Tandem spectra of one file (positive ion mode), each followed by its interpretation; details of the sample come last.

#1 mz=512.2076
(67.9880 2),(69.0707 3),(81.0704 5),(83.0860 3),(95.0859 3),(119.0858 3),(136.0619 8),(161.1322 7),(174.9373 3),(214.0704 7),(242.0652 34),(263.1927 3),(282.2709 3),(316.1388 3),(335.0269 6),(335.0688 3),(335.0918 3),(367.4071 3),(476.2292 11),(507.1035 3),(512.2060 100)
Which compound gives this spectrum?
Low-mass fragments fit 161.1322 C12H17+, 119.0858 C9H11+, 95.0859 C7H11+, 83.0860 C6H11+, 81.0704 C6H9+, 69.0707 C5H9+. RT = 6.0 min

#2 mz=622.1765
(109.0286 8) (C6H5O2+),(127.0388 8) (C6H7O3+),(131.0491 46) (C9H7O+),(145.0496 4),(147.0439 70) (C9H7O2+),(163.0388 100) (C9H7O3+),(163.0751 47) (C10H11O2+),(243.0485 4),(412.2685 4),(430.2766 11)
What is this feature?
Ion formula probably C28H32NO15+. RT = 5.0 min

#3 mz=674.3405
(82.9241 3),(85.0288 6) (C4H5O2+),(109.0283 5) (C6H5O2+),(127.0388 7) (C6H7O3+),(145.0505 3),(156.0652 12) (C7H10NO3+),(294.9799 3),(335.0283 4),(335.0707 10),(390.2637 3),(408.2733 42) (C23H38NO5+),(423.2517 3),(426.2841 100) (C23H40NO6+),(674.3350 13) (precursor)
What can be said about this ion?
Composition C32H52NO14+; not identified further. Class: Prenol lipids. A better scan would help confirm this. RT = 6.1 min

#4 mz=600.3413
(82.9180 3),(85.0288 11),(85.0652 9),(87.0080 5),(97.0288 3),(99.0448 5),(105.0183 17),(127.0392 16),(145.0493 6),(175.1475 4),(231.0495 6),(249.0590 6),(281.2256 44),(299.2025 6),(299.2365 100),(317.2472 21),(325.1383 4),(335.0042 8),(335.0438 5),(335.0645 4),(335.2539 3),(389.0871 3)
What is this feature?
Low-mass fragments fit 127.0392 C6H7O3+, 105.0183 C3H5O4+, 85.0652 C5H9O+, 85.0288 C4H5O2+. RT = 5.7 min

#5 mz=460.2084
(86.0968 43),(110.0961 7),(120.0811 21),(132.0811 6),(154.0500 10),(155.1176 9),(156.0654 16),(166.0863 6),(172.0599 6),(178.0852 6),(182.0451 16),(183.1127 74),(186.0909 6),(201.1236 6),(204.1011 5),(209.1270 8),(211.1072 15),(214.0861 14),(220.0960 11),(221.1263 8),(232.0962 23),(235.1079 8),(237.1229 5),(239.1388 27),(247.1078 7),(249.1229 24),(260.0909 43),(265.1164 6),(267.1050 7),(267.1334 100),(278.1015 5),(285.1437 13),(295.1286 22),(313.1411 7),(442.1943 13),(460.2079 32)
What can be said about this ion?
Ranked ion formulas (unconfirmed): C23H30N3O7+ 0.83. The first would be C23H29N3O7 as [M+H]+. Assuming C23H30N3O7+: fragments: 313.1411 C14H21N2O6+, 295.1286 C14H19N2O5+, 285.1437 C13H21N2O5+, 278.1015 C14H16NO5+, 267.1334 C13H19N2O4+, 260.0909 C14H14NO4+, 249.1229 C13H17N2O3+, 247.1078 C13H15N2O3+, 239.1388 C12H19N2O3+, 237.1229 C12H17N2O3+, 235.1079 C12H15N2O3+, 232.0962 C13H14NO3+, 220.0960 C12H14NO3+, 214.0861 C13H12NO2+, 211.1072 C10H15N2O3+, 204.1011 C12H14NO2+, 201.1236 C9H17N2O3+, 186.0909 C12H12NO+, 183.1127 C9H15N2O2+, 182.0451 C8H8NO4+, 172.0599 C7H10NO4+, 166.0863 C9H12NO2+, 156.0654 C7H10NO3+, 155.1176 C8H15N2O+, 154.0500 C7H8NO3+, 132.0811 C9H10N+, 120.0811 C8H10N+, 110.0961 C7H12N+, 86.0968 C5H12N+. RT = 6.7 min

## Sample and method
Sample origin: Euonymus atropurpureus
Mass spectrometer: Orbitrap Fusion
Material: leaf
Setting: botanical garden, adult live plants
Project: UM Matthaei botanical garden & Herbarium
